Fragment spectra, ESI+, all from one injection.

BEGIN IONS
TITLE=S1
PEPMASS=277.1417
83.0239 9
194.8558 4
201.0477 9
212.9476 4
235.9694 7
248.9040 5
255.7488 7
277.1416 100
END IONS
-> Tentative composition C16H21O4+. A better scan would help confirm this. Elutes at 3.6 min.

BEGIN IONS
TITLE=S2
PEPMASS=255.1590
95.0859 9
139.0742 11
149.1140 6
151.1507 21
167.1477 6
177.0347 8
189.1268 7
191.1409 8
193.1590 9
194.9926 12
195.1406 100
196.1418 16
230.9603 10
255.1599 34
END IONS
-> Composition C14H23O4+; not identified further. A better scan would help confirm this. Much of the strong signal is not assigned to this ion. Elutes at 3.7 min.

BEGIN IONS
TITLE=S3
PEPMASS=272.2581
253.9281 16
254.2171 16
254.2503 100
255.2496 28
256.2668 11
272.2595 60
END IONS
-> Composition C16H34NO2+; not identified further. Elutes at 3.7 min.

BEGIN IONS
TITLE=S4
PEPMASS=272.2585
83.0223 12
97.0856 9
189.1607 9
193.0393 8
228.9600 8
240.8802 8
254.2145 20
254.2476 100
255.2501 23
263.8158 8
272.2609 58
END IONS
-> Losses from the precursor: H2O to 254.2476. Candidate ion formulas, none certain: C16H34NO2+ 0.52. The first would be C16H33NO2 as [M+H]+. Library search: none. Elutes at 3.8 min.

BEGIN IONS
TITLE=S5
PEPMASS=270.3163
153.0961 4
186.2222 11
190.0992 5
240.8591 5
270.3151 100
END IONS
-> Composition C18H40N+; not identified further. Elutes at 4.1 min.

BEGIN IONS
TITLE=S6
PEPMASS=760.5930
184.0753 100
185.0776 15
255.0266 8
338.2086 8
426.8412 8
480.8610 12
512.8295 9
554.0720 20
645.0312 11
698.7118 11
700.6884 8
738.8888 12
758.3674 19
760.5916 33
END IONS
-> Likely the lipid PC 34:1 (C42H82NO8P, [M+H]+). A better scan would help confirm this. Elutes at 4.4 min.
Assigned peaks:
184.0753 C12H10NO+

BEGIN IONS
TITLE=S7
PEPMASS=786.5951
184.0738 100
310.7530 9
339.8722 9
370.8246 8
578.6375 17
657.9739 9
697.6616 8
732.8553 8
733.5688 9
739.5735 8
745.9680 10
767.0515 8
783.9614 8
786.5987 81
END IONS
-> Tentative composition C44H85NO8P+. Elutes at 4.4 min.
Assigned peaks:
733.5688 C41H82O8P+ (loss of C3H3N)
786.5987 precursor

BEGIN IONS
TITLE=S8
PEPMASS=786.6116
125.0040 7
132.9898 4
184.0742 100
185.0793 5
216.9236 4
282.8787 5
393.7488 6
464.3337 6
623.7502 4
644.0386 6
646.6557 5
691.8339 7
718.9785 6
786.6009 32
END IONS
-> A weak lead: SM 38:4;O3, C43H81N2O7P, [M+NH4]+. Elutes at 4.4 min.
Assigned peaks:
646.6557 C42H84N3O+ (loss of CHO6P)
786.6009 precursor

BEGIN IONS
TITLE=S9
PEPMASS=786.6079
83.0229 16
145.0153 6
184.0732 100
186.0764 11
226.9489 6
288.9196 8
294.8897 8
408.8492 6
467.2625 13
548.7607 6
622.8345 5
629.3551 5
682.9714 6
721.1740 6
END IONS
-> Composition C44H85NO8P+; not identified further. A better scan would help confirm this. Elutes at 4.5 min.

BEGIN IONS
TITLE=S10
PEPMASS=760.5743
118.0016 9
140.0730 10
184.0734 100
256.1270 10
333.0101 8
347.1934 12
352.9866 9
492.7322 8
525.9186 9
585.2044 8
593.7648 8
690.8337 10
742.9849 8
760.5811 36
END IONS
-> Likely the lipid PC 34:2 (C42H80NO8P, [M+H]+). The selected precursor is its M+2 isotope peak. Elutes at 4.5 min.

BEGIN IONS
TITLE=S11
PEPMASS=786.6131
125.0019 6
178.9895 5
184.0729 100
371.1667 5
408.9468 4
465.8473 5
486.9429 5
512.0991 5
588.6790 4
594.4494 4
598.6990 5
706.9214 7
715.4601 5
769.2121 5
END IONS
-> A weak lead: SM 38:4;O3, C43H81N2O7P, [M+NH4]+. Elutes at 4.5 min.

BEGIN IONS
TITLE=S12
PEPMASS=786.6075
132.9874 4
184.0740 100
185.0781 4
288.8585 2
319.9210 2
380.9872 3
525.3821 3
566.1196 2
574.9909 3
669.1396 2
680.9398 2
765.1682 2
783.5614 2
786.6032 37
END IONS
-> Composition C44H85NO8P+; not identified further. Likely class: Glycerophospholipids. A better scan would help confirm this. Elutes at 4.6 min.

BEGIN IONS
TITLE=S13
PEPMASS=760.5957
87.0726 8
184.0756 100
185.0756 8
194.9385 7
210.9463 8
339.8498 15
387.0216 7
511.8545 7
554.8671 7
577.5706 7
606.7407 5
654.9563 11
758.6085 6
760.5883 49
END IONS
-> A weak lead: SM 36:3;O3, C41H79N2O7P, [M+NH4]+. Elutes at 4.6 min.
Assigned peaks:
184.0756 C12H10NO+
760.5883 precursor

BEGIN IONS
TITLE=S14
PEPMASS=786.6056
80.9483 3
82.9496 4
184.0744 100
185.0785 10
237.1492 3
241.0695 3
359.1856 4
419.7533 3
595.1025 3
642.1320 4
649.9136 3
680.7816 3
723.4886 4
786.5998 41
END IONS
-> Composition C44H85NO8P+; not identified further. A better scan would help confirm this. Elutes at 4.6 min.

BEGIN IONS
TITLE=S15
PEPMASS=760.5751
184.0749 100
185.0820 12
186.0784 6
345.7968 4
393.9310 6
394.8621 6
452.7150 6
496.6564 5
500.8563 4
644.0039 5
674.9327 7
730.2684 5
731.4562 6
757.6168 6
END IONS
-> Likely the lipid PC 34:2 (C42H80NO8P, [M+H]+). The selected precursor is its M+2 isotope peak. Elutes at 4.6 min.

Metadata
Sample origin: Homo sapiens
Acquired on: maXis
Title: DrugMetabolism
Accession: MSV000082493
